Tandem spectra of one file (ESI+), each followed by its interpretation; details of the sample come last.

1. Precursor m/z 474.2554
**abundant** 129.1021 [C6H13N2O+] / 157.0961 [C7H13N2O2+] / 201.1230 [C9H17N2O3+] / 229.1176 [C10H17N2O4+] / 286.1382
**less abundant** 136.0746 [C8H10NO+] / 141.1008 [C7H13N2O+] / 143.1173 [C7H15N2O+] / 156.1023 [C8H14NO2+] / 158.0949 [C11H12N+] / 173.0943 / 183.1128 [C9H15N2O2+] / 187.1052 / 189.1209 / 202.1259 / 215.1371 / 226.0810 [C9H12N3O4+] / 230.1184
Annotation: Ion C20H36N5O8+, likely [M+H]+ of C20H35N5O8; structure open. This scan alone may not settle the call. Confidence 0.91. Retention time: 2.6 min.

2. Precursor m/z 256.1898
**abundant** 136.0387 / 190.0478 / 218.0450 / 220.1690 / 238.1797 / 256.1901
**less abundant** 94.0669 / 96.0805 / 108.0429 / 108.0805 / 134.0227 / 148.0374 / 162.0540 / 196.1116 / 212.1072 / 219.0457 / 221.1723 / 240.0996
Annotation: Best ion formula, uncertain: C14H26NO3+. Retention time: 2.6 min.

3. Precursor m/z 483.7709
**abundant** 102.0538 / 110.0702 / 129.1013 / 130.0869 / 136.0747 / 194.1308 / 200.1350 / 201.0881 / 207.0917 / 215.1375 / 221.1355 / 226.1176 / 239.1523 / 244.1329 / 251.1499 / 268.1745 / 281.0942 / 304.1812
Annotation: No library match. Formula: undetermined. Fragments with one fitting formula: 102.0538 C4H8NO2+. Retention time: 2.6 min.

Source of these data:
The study covers: Homo sapiens, Rattus norvegicus
Mass spectrometer: maXis
Preparation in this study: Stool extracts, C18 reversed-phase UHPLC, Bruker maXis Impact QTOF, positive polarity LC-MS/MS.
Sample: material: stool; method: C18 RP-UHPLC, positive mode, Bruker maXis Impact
Project: Global Stool Dataset - C18-LC-MS/MS Positive polarity
Accession: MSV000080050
